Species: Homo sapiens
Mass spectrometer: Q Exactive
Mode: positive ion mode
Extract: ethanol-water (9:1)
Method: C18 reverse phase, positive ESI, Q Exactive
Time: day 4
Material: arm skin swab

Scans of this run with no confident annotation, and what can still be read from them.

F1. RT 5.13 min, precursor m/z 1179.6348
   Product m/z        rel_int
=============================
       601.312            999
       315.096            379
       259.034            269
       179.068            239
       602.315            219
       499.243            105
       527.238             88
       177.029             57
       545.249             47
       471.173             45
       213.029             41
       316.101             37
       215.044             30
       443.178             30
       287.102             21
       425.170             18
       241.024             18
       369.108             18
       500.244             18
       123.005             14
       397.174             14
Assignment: Ion formula C56H102NaO20P2+; adduct and structure open. Another ion of the same compound would help confirm this. Some main peaks are unassigned, so the spectrum may be mixed.

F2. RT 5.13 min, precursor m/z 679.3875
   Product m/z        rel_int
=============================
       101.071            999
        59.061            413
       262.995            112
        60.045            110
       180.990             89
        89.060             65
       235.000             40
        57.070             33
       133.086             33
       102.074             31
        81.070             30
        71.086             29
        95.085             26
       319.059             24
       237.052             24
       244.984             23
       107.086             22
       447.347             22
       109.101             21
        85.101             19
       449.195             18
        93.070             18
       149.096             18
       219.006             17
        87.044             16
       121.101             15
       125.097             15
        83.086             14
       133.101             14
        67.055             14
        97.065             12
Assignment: By mass alone: 101.071 C4H9N2O+, 89.060 C4H9O2+, 60.045 C2H6NO+, 59.061 C2H7N2+. Formula: undetermined. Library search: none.

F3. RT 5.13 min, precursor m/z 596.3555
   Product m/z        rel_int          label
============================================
       180.990            999     C4H6O6P+
       262.995            701     C8H8O8P+
       235.000            274     C7H8O7P+
       449.194            183
       237.052            178    C8H14O6P+
       162.979            177     C4H4O5P+
       152.995            167     C3H6O5P+
       319.058            164   C12H16O8P+
        57.070            116        C4H9+
       244.985            112     C8H6O7P+
       375.121            108
        99.008            104      C4H3O3+
       219.005             80     C7H8O6P+
       293.115             80   C12H22O6P+
       393.131             65
       263.999             63
        89.060             61      C4H9O2+
        95.086             56       C7H11+
       447.348             55
       450.197             46
        81.070             43        C6H9+
       216.990             42     C7H6O6P+
       133.086             36
       349.179             35
       181.993             35
        55.018             34
       199.000             34
       505.256             33
        71.086             32
       191.011             32
       101.023             31
        69.070             31
        89.023             31
       109.101             30
        97.065             30
       121.102             29
Assignment: C28H55NO10P+; most likely C28H51O10P as [M+NH4]+. No structure assigned.
Candidates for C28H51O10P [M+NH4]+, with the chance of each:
CCCCOC(=O)CC(C(=O)OCCCC)P(=O)(OCCCC)C(CC(=O)OCCCC)C(=O)OCCCC (in silico), p=16%
other, p=84%

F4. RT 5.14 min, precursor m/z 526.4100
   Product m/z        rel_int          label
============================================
       299.258            999    C18H35O3+
        99.044            455      C5H7O2+
       193.122            378    C12H17O2+
       211.133            293    C12H19O3+
       133.101            277      C10H13+
       175.112            247     C12H15O+
        95.086            239       C7H11+
        83.086            232       C6H11+
        81.070            232        C6H9+
        89.060            221
       300.261            210
        57.070            205        C4H9+
        97.101            200       C7H13+
       101.060            194      C5H9O2+
        85.065            179       C5H9O+
        69.070            178        C5H9+
        71.086            161       C5H11+
       109.101            148       C8H13+
       147.117            145      C11H15+
       113.060            140      C6H9O2+
       133.086            132
       111.117            127       C8H15+
       263.237            126     C18H31O+
       121.101            117
        55.055            114        C4H7+
        93.070            107        C7H9+
        85.101            104       C6H13+
       151.112            102     C10H15O+
       119.086            102       C9H11+
       107.085            101       C8H11+
        87.044            100      C4H7O2+
       165.127             97     C11H17O+
       105.070             95        C8H9+
        97.065             93       C6H9O+
       123.117             88       C9H15+
       447.348             86 C28H47O4+ loss of C2H9NO2
Assignment: C30H56NO6+; most likely C30H52O6 as [M+NH4]+. No structure assigned.

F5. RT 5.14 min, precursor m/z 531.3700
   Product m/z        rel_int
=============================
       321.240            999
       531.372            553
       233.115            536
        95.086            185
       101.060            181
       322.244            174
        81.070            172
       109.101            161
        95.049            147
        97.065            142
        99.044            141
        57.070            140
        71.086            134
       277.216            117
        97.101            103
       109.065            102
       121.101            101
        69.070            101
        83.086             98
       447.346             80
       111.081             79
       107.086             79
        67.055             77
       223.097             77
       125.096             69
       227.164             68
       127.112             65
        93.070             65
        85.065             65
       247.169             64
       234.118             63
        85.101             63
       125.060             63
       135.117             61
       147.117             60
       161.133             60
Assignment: By mass alone: 161.133 C12H17+, 147.117 C11H15+, 135.117 C10H15+, 109.101 C8H13+, 107.086 C8H11+, 97.101 C7H13+, 95.086 C7H11+, 95.049 C6H7O+, 93.070 C7H9+, 85.101 C6H13+, 83.086 C6H11+, 81.070 C6H9+, 71.086 C5H11+, 69.070 C5H9+, 67.055 C5H7+, 57.070 C4H9+. Formula: undetermined. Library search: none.

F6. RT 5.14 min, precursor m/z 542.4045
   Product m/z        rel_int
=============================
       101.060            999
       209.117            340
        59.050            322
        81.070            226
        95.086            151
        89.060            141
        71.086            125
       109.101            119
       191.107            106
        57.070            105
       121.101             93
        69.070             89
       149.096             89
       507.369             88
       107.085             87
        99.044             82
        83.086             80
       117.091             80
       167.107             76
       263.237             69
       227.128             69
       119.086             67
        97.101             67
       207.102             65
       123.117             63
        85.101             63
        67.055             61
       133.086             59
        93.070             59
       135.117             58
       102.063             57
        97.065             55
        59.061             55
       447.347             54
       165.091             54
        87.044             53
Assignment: Formula candidates: C30H56NO7+ 0.72. Assuming C30H56NO7+: assigned ions: 507.369 C30H51O6+, 447.347 C28H47O4+, 263.237 C18H31O+, 227.128 C12H19O4+, 209.117 C12H17O3+, 207.102 C12H15O3+, 191.107 C12H15O2+, 167.107 C10H15O2+, 165.091 C10H13O2+, 149.096 C10H13O+, 135.117 C10H15+, 123.117 C9H15+, 119.086 C9H11+, 117.091 C6H13O2+, 109.101 C8H13+, 107.085 C8H11+, 101.060 C5H9O2+, 99.044 C5H7O2+, 97.101 C7H13+, 97.065 C6H9O+, 95.086 C7H11+, 93.070 C7H9+, 87.044 C4H7O2+, 85.101 C6H13+, 83.086 C6H11+, 81.070 C6H9+, 71.086 C5H11+, 69.070 C5H9+, 67.055 C5H7+, 59.050 C3H7O+, 57.070 C4H9+. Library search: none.

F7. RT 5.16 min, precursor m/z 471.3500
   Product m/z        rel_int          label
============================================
        95.086            999       C7H11+
       471.350            906 C30H47O4+ precursor
        81.070            822        C6H9+
       109.101            762       C8H13+
        97.065            506       C6H9O+
       137.096            488      C9H13O+
        57.070            474        C4H9+
        71.086            448       C5H11+
        83.086            433       C6H11+
        69.070            413        C5H9+
       121.101            407
        93.070            388        C7H9+
        97.101            368       C7H13+
       123.117            349       C9H15+
       125.060            343      C7H9O2+
        89.060            330
       107.086            321       C8H11+
       135.117            253      C10H15+
        67.055            241        C5H7+
       127.076            223     C7H11O2+
       137.133            223      C10H17+
       453.340            215
       109.065            209       C7H9O+
       125.096            206
        99.081            205      C6H11O+
       121.065            202       C8H9O+
        95.049            199       C6H7O+
       119.086            196       C9H11+
       299.258            192    C18H35O3+
        55.055            192        C4H7+
       147.117            190      C11H15+
       133.101            186      C10H13+
       155.107            184     C9H15O2+
        85.101            184       C6H13+
       149.133            184      C11H17+
       271.155            176
Assignment: Tentative composition C30H47O4+. A better scan would help confirm this.

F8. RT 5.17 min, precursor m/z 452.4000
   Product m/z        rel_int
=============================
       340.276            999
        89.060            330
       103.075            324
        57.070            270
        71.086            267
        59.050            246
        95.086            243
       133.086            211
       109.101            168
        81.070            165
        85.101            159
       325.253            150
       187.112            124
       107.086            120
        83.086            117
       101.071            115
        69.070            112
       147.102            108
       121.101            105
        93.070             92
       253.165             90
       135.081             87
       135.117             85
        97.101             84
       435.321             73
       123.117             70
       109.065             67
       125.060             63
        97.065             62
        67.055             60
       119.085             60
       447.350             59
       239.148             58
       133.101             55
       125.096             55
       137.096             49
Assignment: By mass alone: 135.117 C10H15+, 133.101 C10H13+, 125.060 C7H9O2+, 123.117 C9H15+, 119.085 C9H11+, 109.101 C8H13+, 107.086 C8H11+, 101.071 C4H9N2O+, 97.101 C7H13+, 95.086 C7H11+, 93.070 C7H9+, 89.060 C4H9O2+, 85.101 C6H13+, 83.086 C6H11+, 81.070 C6H9+, 71.086 C5H11+, 69.070 C5H9+, 67.055 C5H7+, 59.050 C3H7O+, 57.070 C4H9+. Commonly read as 89.060 (polyethylene glycol unit), though other structures fit. Formula: undetermined. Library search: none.

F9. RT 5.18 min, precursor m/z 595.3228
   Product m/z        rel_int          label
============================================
       180.990            999     C4H6O6P+
        99.008            695      C4H3O3+
        89.023            420      C3H5O3+
        57.070            298        C4H9+
       152.995            194     C3H6O5P+
       162.979            172     C4H4O5P+
       237.052            104    C8H14O6P+
       155.070            101     C8H11O3+
        71.013             98      C3H3O2+
       117.018             98      C4H5O4+
       409.126             82  C16H26O10P+
        98.984             68       H4O4P+
       173.081             60     C8H13O4+
       447.347             51
       145.086             51     C7H13O3+
       253.047             47    C8H14O7P+
       353.063             44  C12H18O10P+
       199.000             39
       181.993             35
       134.984             30
        81.070             29
       278.991             29
       293.115             28
        89.060             27
        95.086             27
       196.984             27
        71.086             27
       100.011             24
       465.190             23
       101.023             21
       311.125             21
       229.144             19
       335.052             17
       109.101             17
        69.070             16
       283.262             16
Assignment: Tentative composition C28H52O11P+.

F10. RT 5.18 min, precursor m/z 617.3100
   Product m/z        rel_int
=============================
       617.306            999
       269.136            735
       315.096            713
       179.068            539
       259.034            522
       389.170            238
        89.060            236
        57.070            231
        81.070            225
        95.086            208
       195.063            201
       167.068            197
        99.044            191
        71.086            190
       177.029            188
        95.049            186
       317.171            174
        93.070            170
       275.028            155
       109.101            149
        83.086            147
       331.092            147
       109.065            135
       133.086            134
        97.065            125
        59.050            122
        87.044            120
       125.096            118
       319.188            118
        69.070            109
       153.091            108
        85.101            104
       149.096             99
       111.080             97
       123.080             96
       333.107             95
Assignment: By mass alone: 109.101 C8H13+, 109.065 C7H9O+, 95.086 C7H11+, 93.070 C7H9+, 89.060 C4H9O2+, 87.044 C4H7O2+, 85.101 C6H13+, 83.086 C6H11+, 81.070 C6H9+, 71.086 C5H11+, 69.070 C5H9+, 59.050 C3H7O+, 57.070 C4H9+. Commonly read as 89.060 (polyethylene glycol unit), though other structures fit. Formula: undetermined. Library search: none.

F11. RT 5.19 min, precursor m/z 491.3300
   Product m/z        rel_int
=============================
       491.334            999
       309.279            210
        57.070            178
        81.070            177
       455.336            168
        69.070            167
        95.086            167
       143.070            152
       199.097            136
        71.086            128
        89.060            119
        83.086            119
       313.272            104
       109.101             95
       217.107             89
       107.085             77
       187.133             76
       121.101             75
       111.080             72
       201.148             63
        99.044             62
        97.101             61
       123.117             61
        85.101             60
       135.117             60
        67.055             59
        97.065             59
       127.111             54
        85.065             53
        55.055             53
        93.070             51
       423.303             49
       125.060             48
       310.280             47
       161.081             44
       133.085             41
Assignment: By mass alone: 135.117 C10H15+, 123.117 C9H15+, 109.101 C8H13+, 107.085 C8H11+, 97.101 C7H13+, 95.086 C7H11+, 93.070 C7H9+, 89.060 C4H9O2+, 85.101 C6H13+, 83.086 C6H11+, 81.070 C6H9+, 71.086 C5H11+, 69.070 C5H9+, 67.055 C5H7+, 57.070 C4H9+, 55.055 C4H7+. Commonly read as 89.060 (polyethylene glycol unit), though other structures fit. Formula: undetermined. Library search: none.

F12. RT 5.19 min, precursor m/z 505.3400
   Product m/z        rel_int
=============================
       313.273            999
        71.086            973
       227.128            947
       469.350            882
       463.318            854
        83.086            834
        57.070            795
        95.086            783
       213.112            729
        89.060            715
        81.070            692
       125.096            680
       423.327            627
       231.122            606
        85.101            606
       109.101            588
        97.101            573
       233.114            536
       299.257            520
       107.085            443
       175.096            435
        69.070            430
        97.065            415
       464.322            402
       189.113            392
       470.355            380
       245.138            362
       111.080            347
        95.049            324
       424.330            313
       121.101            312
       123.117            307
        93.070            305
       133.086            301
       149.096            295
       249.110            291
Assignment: By mass alone: 123.117 C9H15+, 109.101 C8H13+, 107.085 C8H11+, 97.101 C7H13+, 95.086 C7H11+, 93.070 C7H9+, 89.060 C4H9O2+, 85.101 C6H13+, 83.086 C6H11+, 81.070 C6H9+, 71.086 C5H11+, 69.070 C5H9+, 57.070 C4H9+. Commonly read as 89.060 (polyethylene glycol unit), though other structures fit. Formula: undetermined. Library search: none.

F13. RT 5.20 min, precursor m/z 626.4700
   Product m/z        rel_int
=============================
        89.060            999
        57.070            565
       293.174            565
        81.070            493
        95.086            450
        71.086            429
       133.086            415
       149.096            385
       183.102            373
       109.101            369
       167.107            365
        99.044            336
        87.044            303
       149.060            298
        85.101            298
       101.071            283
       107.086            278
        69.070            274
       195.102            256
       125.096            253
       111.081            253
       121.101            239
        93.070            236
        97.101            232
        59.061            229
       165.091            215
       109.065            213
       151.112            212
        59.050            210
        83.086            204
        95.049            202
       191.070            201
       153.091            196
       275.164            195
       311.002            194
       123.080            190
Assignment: By mass alone: 109.101 C8H13+, 107.086 C8H11+, 101.071 C4H9N2O+, 97.101 C7H13+, 95.086 C7H11+, 93.070 C7H9+, 89.060 C4H9O2+, 87.044 C4H7O2+, 85.101 C6H13+, 83.086 C6H11+, 81.070 C6H9+, 71.086 C5H11+, 69.070 C5H9+, 59.061 C2H7N2+, 59.050 C3H7O+, 57.070 C4H9+. Commonly read as 89.060 (polyethylene glycol unit), though other structures fit. Formula: undetermined. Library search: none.

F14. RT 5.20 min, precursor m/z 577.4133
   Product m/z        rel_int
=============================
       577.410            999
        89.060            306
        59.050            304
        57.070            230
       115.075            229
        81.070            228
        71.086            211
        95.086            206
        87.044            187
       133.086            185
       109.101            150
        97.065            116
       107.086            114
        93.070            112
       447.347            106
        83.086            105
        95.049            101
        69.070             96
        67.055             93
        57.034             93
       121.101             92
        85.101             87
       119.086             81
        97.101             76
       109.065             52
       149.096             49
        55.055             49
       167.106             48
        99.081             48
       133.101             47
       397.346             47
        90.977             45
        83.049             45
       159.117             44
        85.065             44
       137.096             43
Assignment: By mass alone: 159.117 C12H15+, 133.101 C10H13+, 119.086 C9H11+, 109.101 C8H13+, 109.065 C7H9O+, 107.086 C8H11+, 97.101 C7H13+, 95.086 C7H11+, 93.070 C7H9+, 89.060 C4H9O2+, 87.044 C4H7O2+, 85.101 C6H13+, 83.086 C6H11+, 83.049 C5H7O+, 81.070 C6H9+, 71.086 C5H11+, 69.070 C5H9+, 67.055 C5H7+, 59.050 C3H7O+, 57.070 C4H9+, 57.034 C3H5O+, 55.055 C4H7+. Commonly read as 89.060 (polyethylene glycol unit), though other structures fit. Formula: undetermined. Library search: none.

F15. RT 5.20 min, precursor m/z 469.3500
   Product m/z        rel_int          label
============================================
        95.086            999       C7H11+
        81.070            750        C6H9+
        83.086            655       C6H11+
       109.101            614       C8H13+
        57.070            503        C4H9+
        71.086            474       C5H11+
        97.101            395       C7H13+
        69.070            383        C5H9+
        89.060            358
       107.086            349       C8H11+
        93.070            346        C7H9+
       121.101            297
       109.065            290       C7H9O+
       111.081            280      C7H11O+
       469.346            279
        67.055            278        C5H7+
        97.065            278       C6H9O+
        85.101            269       C6H13+
       123.117            251       C9H15+
       121.065            247       C8H9O+
       271.153            244    C14H23O5+
       137.096            234      C9H13O+
       125.096            230
       135.117            216      C10H15+
        95.049            206       C6H7O+
        55.055            195        C4H7+
       133.101            195      C10H13+
       447.346            194
       153.091            184     C9H13O2+
       307.264            176    C20H35O2+
       135.080            167
       175.096            147     C8H15O4+
       119.085            146       C9H11+
       195.101            144    C11H15O3+
       165.091            141    C10H13O2+
       123.080            138
Assignment: Tentative composition C27H49O6+. A better scan would help confirm this.
